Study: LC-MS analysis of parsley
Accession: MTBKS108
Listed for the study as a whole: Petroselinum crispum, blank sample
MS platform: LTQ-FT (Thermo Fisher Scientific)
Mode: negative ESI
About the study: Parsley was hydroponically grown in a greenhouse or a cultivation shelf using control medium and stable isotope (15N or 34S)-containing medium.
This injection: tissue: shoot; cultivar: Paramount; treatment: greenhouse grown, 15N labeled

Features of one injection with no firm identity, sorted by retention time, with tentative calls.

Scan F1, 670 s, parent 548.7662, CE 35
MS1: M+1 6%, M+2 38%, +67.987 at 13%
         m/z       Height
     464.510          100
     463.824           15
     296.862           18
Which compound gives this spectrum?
Reads as inorganic or metal-containing ion. Confidence 0.65.

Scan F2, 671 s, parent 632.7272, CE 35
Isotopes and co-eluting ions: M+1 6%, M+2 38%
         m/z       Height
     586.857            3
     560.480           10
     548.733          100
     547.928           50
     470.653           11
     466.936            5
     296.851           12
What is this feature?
Reads as inorganic or metal-containing ion. Confidence 0.65.

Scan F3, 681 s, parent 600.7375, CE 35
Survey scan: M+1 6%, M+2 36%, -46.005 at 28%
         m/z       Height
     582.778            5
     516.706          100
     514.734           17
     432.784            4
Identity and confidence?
Reads as inorganic or metal-containing ion. Confidence 0.65.

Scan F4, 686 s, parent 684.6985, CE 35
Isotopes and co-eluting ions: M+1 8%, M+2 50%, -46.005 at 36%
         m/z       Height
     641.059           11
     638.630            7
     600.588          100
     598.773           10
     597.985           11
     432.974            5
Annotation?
Reads as inorganic or metal-containing ion. Confidence 0.65.

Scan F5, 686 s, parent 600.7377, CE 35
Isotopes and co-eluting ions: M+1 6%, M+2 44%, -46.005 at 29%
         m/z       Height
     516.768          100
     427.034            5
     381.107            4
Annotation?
Reads as inorganic or metal-containing ion. Confidence 0.65.

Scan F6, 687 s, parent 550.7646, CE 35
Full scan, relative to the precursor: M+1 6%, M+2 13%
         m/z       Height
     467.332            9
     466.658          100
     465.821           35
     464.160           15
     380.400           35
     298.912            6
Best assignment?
Reads as inorganic or metal-containing ion. Confidence 0.65.

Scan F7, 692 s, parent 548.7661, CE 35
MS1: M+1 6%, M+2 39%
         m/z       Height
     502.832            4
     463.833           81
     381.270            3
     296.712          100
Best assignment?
Reads as inorganic or metal-containing ion. Confidence 0.65.

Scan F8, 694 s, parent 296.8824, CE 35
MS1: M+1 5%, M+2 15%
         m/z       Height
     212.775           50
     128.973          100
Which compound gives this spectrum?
Reads as inorganic or metal-containing ion. This scan alone may not settle the call. Confidence 0.78.
